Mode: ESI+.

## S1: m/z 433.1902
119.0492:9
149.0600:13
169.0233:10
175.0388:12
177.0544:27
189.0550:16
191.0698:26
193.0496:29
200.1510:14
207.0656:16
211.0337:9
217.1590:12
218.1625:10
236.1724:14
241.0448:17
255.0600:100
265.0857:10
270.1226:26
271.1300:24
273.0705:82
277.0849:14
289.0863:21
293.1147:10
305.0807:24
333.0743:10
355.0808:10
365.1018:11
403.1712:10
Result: No formula scored well. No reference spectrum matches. Retention 201 s.

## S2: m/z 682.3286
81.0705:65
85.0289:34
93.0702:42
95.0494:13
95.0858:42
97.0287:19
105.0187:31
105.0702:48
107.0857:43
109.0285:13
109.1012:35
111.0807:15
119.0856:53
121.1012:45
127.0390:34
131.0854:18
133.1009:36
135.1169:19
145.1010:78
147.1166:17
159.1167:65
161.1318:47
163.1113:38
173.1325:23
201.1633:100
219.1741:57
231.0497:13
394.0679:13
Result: Best ion formula, uncertain: C30H52NO16+. Estimated probability 0.75. Retention 202 s.
Peak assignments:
231.0497: C9H11O7+
219.1741: C15H23O+
201.1633: C15H21+
173.1325: C13H17+
163.1113: C11H15O+
161.1318: C12H17+
159.1167: C12H15+
147.1166: C11H15+
145.1010: C11H13+
135.1169: C10H15+
133.1009: C10H13+
131.0854: C10H11+
127.0390: C6H7O3+
121.1012: C9H13+
119.0856: C9H11+
111.0807: C7H11O+
109.1012: C8H13+
109.0285: C6H5O2+
107.0857: C8H11+
105.0702: C8H9+
105.0187: C3H5O4+
97.0287: C5H5O2+
95.0858: C7H11+
95.0494: C6H7O+
93.0702: C7H9+
85.0289: C4H5O2+
81.0705: C6H9+

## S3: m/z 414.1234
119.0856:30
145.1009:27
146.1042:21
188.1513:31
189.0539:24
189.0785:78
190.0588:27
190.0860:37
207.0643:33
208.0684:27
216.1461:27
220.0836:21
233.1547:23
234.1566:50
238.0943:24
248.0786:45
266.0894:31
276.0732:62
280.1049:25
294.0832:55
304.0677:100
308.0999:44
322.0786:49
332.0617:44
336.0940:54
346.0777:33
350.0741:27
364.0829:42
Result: Low-mass fragments fit 145.1009 C11H13+, 119.0856 C9H11+. No formula scored well. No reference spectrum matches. Retention 203 s.

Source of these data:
Species: Stachytarpheta cayennensis
MS platform: Q Exactive
Sample: latitude and longitude as deposited: 21.59 N, 157.96 W; material: plant; method: C18 reverse phase, positive mode, Q Exactive; extract: methanol-water (4:1)
Project: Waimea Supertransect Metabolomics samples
